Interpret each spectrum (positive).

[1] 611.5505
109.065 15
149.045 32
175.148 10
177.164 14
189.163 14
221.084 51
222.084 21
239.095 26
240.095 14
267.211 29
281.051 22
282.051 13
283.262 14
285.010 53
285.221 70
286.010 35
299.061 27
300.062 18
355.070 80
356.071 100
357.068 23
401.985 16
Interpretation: By mass alone: 109.065 C7H9O+. Retention 67.4 min.

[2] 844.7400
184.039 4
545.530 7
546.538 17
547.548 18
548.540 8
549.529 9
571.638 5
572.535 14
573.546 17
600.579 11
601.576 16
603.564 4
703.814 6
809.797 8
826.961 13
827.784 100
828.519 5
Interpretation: Best ion formula, uncertain: C53H98NO6+. Much of the strong signal is not assigned to this ion. Retention 67.6 min.

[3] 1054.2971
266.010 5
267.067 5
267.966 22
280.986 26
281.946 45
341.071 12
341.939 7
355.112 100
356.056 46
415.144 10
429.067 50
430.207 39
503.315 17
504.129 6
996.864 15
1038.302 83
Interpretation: Reads as siloxane background ion. A better scan would help confirm this. Estimated probability 0.93. Retention 67.8 min.

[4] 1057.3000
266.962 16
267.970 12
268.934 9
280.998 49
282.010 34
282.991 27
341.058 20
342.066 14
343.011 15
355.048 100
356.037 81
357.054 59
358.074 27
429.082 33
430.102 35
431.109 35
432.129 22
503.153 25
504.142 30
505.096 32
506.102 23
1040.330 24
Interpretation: Reads as siloxane background ion. A better scan would help confirm this. Estimated probability 0.93. Retention 67.8 min.

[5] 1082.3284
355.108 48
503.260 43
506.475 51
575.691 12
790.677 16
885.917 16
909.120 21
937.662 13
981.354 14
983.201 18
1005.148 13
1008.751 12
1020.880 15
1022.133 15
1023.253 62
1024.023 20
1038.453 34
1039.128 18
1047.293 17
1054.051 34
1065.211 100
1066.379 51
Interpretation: Neutral losses: H2O + NH3 to 1047.293, C3H9N to 1023.253. Retention 67.8 min.

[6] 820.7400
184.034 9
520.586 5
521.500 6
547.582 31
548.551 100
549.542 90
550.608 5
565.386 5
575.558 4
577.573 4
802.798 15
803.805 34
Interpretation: Best ion formula, uncertain: C51H98NO6+. Retention 68.1 min.

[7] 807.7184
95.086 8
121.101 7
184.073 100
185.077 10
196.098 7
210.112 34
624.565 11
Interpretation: By mass alone: 121.101 C9H13+, 95.086 C7H11+. Retention 68.1 min.

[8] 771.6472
95.086 4 C7H11+
97.101 1 C7H13+
109.101 3 C8H13+
123.117 2 C9H15+
155.143 1 C10H19O+
184.074 1
211.206 1 C14H27O+
265.253 1 C18H33O+
467.410 7
489.392 5 C29H54NaO4+
493.425 13
495.441 6
515.407 11 C31H56NaO4+
517.423 4
521.457 10
523.472 2
543.439 9 C33H60NaO4+
549.488 5
571.470 4 C35H64NaO4+
577.519 8
599.501 6 C37H68NaO4+
771.648 100 C47H88NaO6+ (precursor)
Interpretation: Likely formula C47H88O6 ([M+Na]+, ion C47H88NaO6+). Estimated probability 0.87. Retention 68.1 min.

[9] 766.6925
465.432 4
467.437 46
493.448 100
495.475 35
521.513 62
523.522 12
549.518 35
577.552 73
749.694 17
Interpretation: Best ion formula, uncertain: C47H92NO6+. Retention 68.2 min.

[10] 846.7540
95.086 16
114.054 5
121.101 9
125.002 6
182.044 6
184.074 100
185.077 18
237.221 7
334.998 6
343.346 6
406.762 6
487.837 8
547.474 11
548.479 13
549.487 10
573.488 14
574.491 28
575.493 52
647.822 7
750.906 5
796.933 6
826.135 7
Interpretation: By mass alone: 121.101 C9H13+, 95.086 C7H11+. Retention 68.3 min.

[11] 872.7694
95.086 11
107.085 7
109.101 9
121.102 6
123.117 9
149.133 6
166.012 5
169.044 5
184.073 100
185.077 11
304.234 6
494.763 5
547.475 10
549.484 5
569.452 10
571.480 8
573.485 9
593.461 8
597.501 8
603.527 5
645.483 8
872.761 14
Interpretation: By mass alone: 149.133 C11H17+, 123.117 C9H15+, 121.102 C9H13+, 109.101 C8H13+, 107.085 C8H11+, 95.086 C7H11+. Retention 68.4 min.

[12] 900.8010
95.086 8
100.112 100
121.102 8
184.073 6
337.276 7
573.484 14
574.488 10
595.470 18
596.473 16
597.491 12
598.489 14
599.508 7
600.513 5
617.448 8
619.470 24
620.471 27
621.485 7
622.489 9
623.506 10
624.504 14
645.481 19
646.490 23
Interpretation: Best ion formula, uncertain: C57H106NO6+. Retention 68.4 min.

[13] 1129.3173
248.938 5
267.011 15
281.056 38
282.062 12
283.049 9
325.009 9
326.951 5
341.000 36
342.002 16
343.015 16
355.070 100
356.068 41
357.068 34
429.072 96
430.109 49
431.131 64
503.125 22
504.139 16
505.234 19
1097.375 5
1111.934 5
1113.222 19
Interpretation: Reads as siloxane background ion. A better scan would help confirm this. Estimated probability 0.93. Retention 68.5 min.

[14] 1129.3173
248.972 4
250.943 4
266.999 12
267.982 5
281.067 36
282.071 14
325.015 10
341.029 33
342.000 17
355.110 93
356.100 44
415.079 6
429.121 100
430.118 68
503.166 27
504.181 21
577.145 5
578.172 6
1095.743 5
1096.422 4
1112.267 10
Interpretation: Reads as siloxane background ion. A better scan would help confirm this. Estimated probability 0.93. Retention 68.5 min.

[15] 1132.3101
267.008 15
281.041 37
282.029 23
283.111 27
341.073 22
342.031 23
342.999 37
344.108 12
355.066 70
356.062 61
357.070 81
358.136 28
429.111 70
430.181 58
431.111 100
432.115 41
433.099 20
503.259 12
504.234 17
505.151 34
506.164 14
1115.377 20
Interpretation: Reads as siloxane background ion. A better scan would help confirm this. Estimated probability 0.93. Retention 68.5 min.

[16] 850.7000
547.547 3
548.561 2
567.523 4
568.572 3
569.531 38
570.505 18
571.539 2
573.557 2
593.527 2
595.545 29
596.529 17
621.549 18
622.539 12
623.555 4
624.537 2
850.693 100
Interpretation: Best ion formula, uncertain: C53H94NaO6+. Retention 68.6 min.

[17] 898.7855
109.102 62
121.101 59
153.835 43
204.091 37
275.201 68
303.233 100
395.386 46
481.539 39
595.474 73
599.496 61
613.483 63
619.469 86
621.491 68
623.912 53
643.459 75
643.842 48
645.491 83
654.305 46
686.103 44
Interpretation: Likely formula C57H100O6 ([M+NH4]+, ion C57H104NO6+). Retention 68.6 min.

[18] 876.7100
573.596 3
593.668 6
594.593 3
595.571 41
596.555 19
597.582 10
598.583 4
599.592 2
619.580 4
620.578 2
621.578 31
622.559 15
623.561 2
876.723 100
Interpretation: Best ion formula, uncertain: C55H96NaO6+. The selected precursor is its M+1 isotope peak. Estimated probability 0.73. Retention 68.8 min.

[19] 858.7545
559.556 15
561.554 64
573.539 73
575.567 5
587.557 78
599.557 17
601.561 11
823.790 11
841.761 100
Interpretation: Composition C54H100NO6+; not identified further. A better scan would help confirm this. Much of the strong signal is not assigned to this ion. Retention 68.9 min.

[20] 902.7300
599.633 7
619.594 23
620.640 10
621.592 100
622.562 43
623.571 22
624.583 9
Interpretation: Best ion formula, uncertain: C57H98NaO6+. Retention 68.9 min.

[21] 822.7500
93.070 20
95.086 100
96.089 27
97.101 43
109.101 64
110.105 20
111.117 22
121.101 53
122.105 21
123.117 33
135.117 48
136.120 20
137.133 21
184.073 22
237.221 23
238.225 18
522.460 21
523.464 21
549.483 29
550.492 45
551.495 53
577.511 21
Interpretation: Best ion formula, uncertain: C51H98NO6+. Retention 69.1 min.

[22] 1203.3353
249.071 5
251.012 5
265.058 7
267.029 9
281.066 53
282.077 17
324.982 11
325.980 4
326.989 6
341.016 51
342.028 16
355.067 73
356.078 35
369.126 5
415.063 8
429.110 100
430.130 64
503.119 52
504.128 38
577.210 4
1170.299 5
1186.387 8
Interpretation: Reads as siloxane background ion. A better scan would help confirm this. Estimated probability 0.93. Retention 69.1 min.

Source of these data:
Species: Mus musculus
Instrument: LTQ Orbitrap Velos
Material: lung
Time: 2 days
Method: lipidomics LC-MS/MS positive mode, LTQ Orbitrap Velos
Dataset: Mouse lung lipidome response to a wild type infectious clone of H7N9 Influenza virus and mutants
Tags: omics, lipidomics, H7N9
